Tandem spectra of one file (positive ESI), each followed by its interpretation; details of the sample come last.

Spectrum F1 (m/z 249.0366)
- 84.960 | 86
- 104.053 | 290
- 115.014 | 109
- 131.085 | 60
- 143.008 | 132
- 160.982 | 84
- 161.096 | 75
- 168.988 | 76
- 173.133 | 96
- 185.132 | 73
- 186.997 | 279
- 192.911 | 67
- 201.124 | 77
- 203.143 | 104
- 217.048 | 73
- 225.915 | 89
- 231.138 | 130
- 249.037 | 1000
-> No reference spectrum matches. No formula scored well. Observed at 68 s.

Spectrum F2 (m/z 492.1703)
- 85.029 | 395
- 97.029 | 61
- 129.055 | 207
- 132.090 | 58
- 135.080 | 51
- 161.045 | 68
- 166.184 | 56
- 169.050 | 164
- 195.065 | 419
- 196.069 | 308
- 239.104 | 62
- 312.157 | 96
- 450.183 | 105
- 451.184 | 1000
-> The ion is C20H30NO13+. A better scan would help confirm this. Observed at 161 s.

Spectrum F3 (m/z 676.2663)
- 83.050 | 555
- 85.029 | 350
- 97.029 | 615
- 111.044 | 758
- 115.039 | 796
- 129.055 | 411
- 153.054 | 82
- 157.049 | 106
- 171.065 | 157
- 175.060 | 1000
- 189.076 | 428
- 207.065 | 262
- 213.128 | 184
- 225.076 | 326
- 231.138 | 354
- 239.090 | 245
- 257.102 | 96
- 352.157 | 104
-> Ion formula probably C26H46NO19+. Likely class: Organooxygen compounds. Observed at 165 s.
Peak assignments: 83.050 C5H7O+; 85.029 C4H5O2+; 97.029 C5H5O2+; 111.044 C6H7O2+; 115.039 C5H7O3+; 129.055 C6H9O3+; 153.054 C8H9O3+; 157.049 C7H9O4+; 171.065 C8H11O4+; 175.060 C7H11O5+; 189.076 C8H13O5+; 207.065 C11H11O4+; 213.128 C15H17O+; 225.076 C11H13O5+; 231.138 C15H19O2+; 257.102 C12H17O6+

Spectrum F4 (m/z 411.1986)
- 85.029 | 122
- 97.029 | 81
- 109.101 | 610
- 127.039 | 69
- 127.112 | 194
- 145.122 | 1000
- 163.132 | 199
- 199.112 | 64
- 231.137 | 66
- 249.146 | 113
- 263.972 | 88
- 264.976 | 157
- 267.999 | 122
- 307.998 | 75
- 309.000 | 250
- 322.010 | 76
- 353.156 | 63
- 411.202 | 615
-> Ion formula probably C19H32NaO8+. Observed at 169 s.
Peak assignments: 85.029 C4H5O2+; 97.029 C5H5O2+; 109.101 C8H13+; 127.039 C6H7O3+; 127.112 C8H15O+; 145.122 C8H17O2+; 163.132 C8H19O3+; 199.112 C14H15O+; 249.146 C13H22NaO3+; 411.202 precursor

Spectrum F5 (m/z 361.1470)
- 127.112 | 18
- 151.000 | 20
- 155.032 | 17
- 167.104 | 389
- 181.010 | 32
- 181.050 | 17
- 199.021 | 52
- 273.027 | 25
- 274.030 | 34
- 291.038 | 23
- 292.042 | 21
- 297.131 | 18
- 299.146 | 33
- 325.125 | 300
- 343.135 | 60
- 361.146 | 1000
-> Ion formula probably C14H26NaO9+. Observed at 175 s.
Peak assignments: 127.112 C8H15O+; 155.032 C5H8NaO4+; 167.104 C8H16NaO2+; 181.050 C9H9O4+; 199.021 C6H8NaO6+; 297.131 C13H22NaO6+ loss of CH2O2 + H2O; 299.146 C13H24NaO6+ loss of CH2O3; 361.146 precursor

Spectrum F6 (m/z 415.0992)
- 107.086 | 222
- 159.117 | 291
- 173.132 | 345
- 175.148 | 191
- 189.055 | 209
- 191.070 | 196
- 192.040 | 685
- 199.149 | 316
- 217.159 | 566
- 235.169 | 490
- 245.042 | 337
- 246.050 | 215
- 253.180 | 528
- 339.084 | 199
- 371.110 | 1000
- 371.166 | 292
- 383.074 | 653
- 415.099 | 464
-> Ion C19H20NaO9+, likely [M+Na]+ of C19H20O9; structure open. Observed at 205 s.
Peak assignments: 107.086 C8H11+; 159.117 C12H15+; 173.132 C13H17+; 189.055 C11H9O3+; 191.070 C11H11O3+; 192.040 C8H9NaO4+•; 199.149 C15H19+; 245.042 C11H10NaO5+; 246.050 C11H11NaO5+•; 339.084 C17H16NaO6+ loss of C2H4O3; 371.110 C18H20NaO7+ loss of CO2; 383.074 C18H16NaO8+ loss of CH4O; 415.099 precursor

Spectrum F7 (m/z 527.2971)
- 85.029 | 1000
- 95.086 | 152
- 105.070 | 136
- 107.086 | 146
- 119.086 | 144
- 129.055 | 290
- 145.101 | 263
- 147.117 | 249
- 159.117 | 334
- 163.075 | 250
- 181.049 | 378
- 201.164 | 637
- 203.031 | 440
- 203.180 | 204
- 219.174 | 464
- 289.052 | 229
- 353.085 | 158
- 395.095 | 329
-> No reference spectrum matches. Ranked ion formulas (unconfirmed): C24H48O10P+ 0.51. The first would be C24H47O10P as [M+H]+. Assuming C24H48O10P+: peaks explained: 219.174 C15H23O+, 203.180 C15H23+, 203.031 C4H12O7P+, 201.164 C15H21+, 181.049 C9H9O4+, 163.075 C10H11O2+, 159.117 C12H15+, 147.117 C11H15+, 145.101 C11H13+, 129.055 C6H9O3+, 119.086 C9H11+, 107.086 C8H11+, 105.070 C8H9+, 95.086 C7H11+, 85.029 C4H5O2+. Observed at 212 s.

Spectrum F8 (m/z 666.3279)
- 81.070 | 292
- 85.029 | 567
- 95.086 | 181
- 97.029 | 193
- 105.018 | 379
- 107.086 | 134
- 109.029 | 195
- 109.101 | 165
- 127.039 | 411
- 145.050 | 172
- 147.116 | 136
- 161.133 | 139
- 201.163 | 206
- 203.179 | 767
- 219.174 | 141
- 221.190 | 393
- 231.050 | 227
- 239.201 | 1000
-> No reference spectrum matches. Ranked ion formulas (unconfirmed): C37H48NO10+ 0.24. Low-mass fragments fit 161.133 C12H17+, 147.116 C11H15+, 145.050 C6H9O4+, 127.039 C6H7O3+, 109.101 C8H13+, 109.029 C6H5O2+, 107.086 C8H11+, 105.018 C3H5O4+, 97.029 C5H5O2+, 95.086 C7H11+, 85.029 C4H5O2+, 81.070 C6H9+. Observed at 227 s.

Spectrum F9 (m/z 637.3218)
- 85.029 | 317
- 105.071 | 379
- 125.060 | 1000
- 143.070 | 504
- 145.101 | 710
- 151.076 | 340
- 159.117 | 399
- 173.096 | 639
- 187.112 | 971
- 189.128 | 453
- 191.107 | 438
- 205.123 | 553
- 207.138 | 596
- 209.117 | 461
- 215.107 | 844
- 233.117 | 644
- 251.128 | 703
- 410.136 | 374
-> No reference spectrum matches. Ranked ion formulas (unconfirmed): C33H49O12+ 0.60. The first would be C33H48O12 as [M+H]+. Assuming C33H49O12+: assigned ions: 251.128 C14H19O4+, 233.117 C14H17O3+, 215.107 C14H15O2+, 209.117 C12H17O3+, 207.138 C13H19O2+, 205.123 C13H17O2+, 191.107 C12H15O2+, 189.128 C13H17O+, 187.112 C13H15O+, 173.096 C12H13O+, 159.117 C12H15+, 151.076 C9H11O2+, 145.101 C11H13+, 143.070 C7H11O3+, 125.060 C7H9O2+, 105.071 C8H9+, 85.029 C4H5O2+. Observed at 233 s.

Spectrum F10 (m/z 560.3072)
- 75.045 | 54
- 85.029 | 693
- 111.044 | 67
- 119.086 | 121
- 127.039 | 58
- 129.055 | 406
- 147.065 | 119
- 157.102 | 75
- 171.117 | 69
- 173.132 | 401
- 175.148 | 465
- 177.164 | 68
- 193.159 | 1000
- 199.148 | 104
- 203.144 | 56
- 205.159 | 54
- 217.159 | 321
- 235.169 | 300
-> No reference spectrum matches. Ranked ion formulas (unconfirmed): C27H46NO11+ 0.50. The first would be C27H42O11 as [M+NH4]+. Assuming C27H46NO11+: fragment formulas: 235.169 C15H23O2+, 217.159 C15H21O+, 205.159 C14H21O+, 203.144 C14H19O+, 199.148 C15H19+, 193.159 C13H21O+, 177.164 C13H21+, 175.148 C13H19+, 173.132 C13H17+, 171.117 C13H15+, 157.102 C12H13+, 147.065 C6H11O4+, 129.055 C6H9O3+, 127.039 C6H7O3+, 119.086 C9H11+, 111.044 C6H7O2+, 85.029 C4H5O2+, 75.045 C3H7O2+. Observed at 241 s.

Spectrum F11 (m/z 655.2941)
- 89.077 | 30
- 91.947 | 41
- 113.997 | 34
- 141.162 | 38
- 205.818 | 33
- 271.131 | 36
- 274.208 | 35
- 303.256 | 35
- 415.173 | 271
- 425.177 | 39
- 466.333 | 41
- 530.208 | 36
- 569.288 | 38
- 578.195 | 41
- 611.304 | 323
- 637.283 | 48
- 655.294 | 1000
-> Ion C30H48NaO14+, likely [M+Na]+ of C30H48O14; structure open. A better scan would help confirm this. Observed at 250 s.
Peak assignments: 271.131 C15H20NaO3+; 415.173 C21H28NaO7+; 425.177 C19H30NaO9+; 611.304 C29H48NaO12+ loss of CO2; 637.283 C30H46NaO13+ loss of H2O; 655.294 precursor

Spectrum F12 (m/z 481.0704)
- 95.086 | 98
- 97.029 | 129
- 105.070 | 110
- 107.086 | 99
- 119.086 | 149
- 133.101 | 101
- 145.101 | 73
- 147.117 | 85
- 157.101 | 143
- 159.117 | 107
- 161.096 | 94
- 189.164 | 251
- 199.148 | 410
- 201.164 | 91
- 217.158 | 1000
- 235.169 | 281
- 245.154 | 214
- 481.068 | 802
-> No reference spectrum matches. No formula scored well. Low-mass fragments fit 159.117 C12H15+, 157.101 C12H13+, 147.117 C11H15+, 145.101 C11H13+, 133.101 C10H13+, 119.086 C9H11+, 107.086 C8H11+, 105.070 C8H9+, 97.029 C5H5O2+, 95.086 C7H11+. Observed at 272 s.

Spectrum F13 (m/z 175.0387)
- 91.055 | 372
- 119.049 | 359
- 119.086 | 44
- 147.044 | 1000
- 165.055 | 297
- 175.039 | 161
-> The ion is C10H7O3+. A better scan would help confirm this. Observed at 275 s.
Peak assignments: 91.055 C7H7+ loss of C3O3; 119.049 C8H7O+ loss of C2O2; 147.044 C9H7O2+ loss of CO; 175.039 precursor

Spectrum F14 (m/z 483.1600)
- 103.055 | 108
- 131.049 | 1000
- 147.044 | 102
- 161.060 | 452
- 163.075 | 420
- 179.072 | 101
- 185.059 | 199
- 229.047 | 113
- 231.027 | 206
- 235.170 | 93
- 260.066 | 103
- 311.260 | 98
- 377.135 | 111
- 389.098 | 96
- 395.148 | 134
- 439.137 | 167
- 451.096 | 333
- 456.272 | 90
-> Ion C24H28NaO9+, likely [M+Na]+ of C24H28O9; structure open. A better scan would help confirm this. Observed at 279 s.
Peak assignments: 103.055 C8H7+; 131.049 C9H7O+; 147.044 C9H7O2+; 161.060 C10H9O2+; 163.075 C10H11O2+; 229.047 C11H10NaO4+; 231.027 C10H8NaO5+; 235.170 C15H23O2+; 260.066 C12H13NaO5+•; 377.135 C21H22NaO5+; 439.137 C22H24NaO8+ loss of C2H4O
Candidates for C24H28O9 [M+Na]+, with the chance of each: COc1cc(C(O)C(COC(C)=O)Oc2ccc(C=CCOC(C)=O)cc2OC)ccc1O (0.36); COc1cc(C(O)C(COC(C)=O)Oc2ccc(C=CCOC(C)=O)cc2)cc(OC)c1O (0.03); other (0.61)

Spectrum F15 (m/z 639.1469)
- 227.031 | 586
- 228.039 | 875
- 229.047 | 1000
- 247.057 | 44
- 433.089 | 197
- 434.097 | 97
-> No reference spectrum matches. Ranked ion formulas (unconfirmed): C33H28NaO12+ 0.51. The first would be C33H28O12 as [M+Na]+. Assuming C33H28NaO12+: fragments: 433.089 C22H18NaO8+, 247.057 C11H12NaO5+, 229.047 C11H10NaO4+, 227.031 C11H8NaO4+. Observed at 330 s.

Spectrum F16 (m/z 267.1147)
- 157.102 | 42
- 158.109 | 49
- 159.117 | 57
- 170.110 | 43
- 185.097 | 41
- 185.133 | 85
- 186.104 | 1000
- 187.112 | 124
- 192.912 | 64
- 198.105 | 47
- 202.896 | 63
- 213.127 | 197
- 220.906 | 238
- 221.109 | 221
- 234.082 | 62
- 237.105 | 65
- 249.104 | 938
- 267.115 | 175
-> Ion formula probably C15H20ClO2+. Observed at 353 s.
Peak assignments: 157.102 C12H13+; 159.117 C12H15+; 185.097 C13H13O+ loss of C2H7ClO; 185.133 C14H17+ loss of CH3ClO2; 186.104 C13H14O+•; 187.112 C13H15O+ loss of C2H5ClO; 213.127 C15H17O+ loss of H3ClO; 221.109 C14H18Cl+ loss of CH2O2; 237.105 C14H18ClO+ loss of CH2O; 249.104 C15H18ClO+ loss of H2O; 267.115 precursor
Candidates for C15H19ClO2 [M+H]+, with the chance of each: Pterosin K, Cc1cc2c(c(C)c1CCCl)C(=O)C(C)(CO)C2 (0.22); Cc1cc2c(c(C)c1CCCl)C(=O)C(C)(C)C2O (0.12); other (0.66)

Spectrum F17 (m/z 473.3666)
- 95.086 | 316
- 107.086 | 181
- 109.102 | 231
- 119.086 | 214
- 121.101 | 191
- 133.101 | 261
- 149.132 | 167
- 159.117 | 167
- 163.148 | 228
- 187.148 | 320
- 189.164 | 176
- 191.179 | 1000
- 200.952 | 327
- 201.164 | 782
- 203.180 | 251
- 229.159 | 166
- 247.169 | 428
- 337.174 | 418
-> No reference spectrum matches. Ranked ion formulas (unconfirmed): C27H53O4S+ 0.17. Low-mass fragments fit 163.148 C12H19+, 159.117 C12H15+, 149.132 C11H17+, 133.101 C10H13+, 121.101 C9H13+, 119.086 C9H11+, 109.102 C8H13+, 107.086 C8H11+, 95.086 C7H11+. Observed at 363 s.

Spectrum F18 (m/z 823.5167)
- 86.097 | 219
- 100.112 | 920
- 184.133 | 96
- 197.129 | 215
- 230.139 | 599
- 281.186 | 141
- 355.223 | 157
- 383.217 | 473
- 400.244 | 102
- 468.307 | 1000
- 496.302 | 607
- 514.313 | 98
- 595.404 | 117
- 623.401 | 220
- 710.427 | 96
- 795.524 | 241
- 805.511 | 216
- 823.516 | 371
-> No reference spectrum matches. No formula scored well. Losses from the precursor: CO to 795.524. Low-mass fragments fit 100.112 C6H14N+, 86.097 C5H12N+. Commonly read as 86.097 (leucine or isoleucine immonium), though other structures fit. Observed at 440 s.

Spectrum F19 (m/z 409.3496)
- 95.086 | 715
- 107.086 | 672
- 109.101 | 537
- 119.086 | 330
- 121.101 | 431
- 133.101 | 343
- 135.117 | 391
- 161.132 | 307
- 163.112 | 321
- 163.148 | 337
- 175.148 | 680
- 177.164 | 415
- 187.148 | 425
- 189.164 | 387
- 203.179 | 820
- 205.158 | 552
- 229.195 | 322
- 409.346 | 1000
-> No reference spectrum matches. Ranked ion formulas (unconfirmed): C26H49OS+ 0.66. Assuming C26H49OS+: assigned ions: 205.158 C14H21O+, 203.179 C15H23+, 189.164 C14H21+, 187.148 C14H19+, 177.164 C13H21+, 175.148 C13H19+, 163.148 C12H19+, 163.112 C11H15O+, 161.132 C12H17+, 135.117 C10H15+, 133.101 C10H13+, 121.101 C9H13+, 119.086 C9H11+, 109.101 C8H13+, 107.086 C8H11+, 95.086 C7H11+. Observed at 543 s.

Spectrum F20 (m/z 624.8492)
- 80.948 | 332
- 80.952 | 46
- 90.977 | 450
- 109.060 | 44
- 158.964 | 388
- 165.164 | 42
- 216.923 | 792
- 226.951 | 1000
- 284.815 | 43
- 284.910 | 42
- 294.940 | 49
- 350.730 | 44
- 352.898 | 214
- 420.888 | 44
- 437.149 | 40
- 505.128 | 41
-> Likely inorganic or metal-containing ion. Observed at 584 s.

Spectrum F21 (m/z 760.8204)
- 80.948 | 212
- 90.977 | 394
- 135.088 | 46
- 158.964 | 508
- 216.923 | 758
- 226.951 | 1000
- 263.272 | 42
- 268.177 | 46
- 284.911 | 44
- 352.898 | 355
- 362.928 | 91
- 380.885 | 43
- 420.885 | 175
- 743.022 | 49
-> Likely salt cluster ion: C10H10O20ClNa12+. Observed at 593 s.

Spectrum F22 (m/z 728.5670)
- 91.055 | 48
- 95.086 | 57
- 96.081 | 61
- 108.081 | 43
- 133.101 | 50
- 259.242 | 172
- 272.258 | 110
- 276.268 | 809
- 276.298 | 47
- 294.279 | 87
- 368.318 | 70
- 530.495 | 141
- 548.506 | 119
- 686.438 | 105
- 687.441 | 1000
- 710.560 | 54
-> The ion is C41H78NO9+. Likely class: Sphingolipids. Observed at 672 s.
Peak assignments: 91.055 C7H7+; 95.086 C7H11+; 96.081 C6H10N+; 108.081 C7H10N+; 133.101 C10H13+; 259.242 C19H31+; 272.258 C16H34NO2+; 276.268 C19H34N+; 294.279 C19H36NO+; 368.318 C22H42NO3+; 530.495 C35H64NO2+; 548.506 C35H66NO3+

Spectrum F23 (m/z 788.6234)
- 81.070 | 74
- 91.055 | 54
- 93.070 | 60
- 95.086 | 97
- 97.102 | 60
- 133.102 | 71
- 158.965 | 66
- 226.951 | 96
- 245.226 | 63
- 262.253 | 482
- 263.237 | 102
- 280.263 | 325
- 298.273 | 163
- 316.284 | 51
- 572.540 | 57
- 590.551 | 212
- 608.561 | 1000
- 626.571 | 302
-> A weak lead: HexCer 38:1;O4, C44H85NO10, [M+H]+. Observed at 743 s.
Peak assignments: 81.070 C6H9+; 91.055 C7H7+; 93.070 C7H9+; 95.086 C7H11+; 97.102 C7H13+; 133.102 C10H13+; 262.253 C18H32N+; 263.237 C18H31O+; 280.263 C18H34NO+; 298.273 C18H36NO2+; 316.284 C18H38NO3+; 590.551 C38H72NO3+; 608.561 C38H74NO4+; 626.571 C38H76NO5+

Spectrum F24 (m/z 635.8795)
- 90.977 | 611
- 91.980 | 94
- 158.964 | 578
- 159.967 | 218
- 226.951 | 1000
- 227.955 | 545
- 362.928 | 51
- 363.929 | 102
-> Likely inorganic or metal-containing ion. Observed at 791 s.

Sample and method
Organism: Stachytarpheta cayennensis
MS platform: Q Exactive
Material: plant
Method: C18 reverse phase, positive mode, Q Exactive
Extract: methanol-water (4:1)
Latitude and longitude as deposited: 21.63 N, 158.05 W
Project: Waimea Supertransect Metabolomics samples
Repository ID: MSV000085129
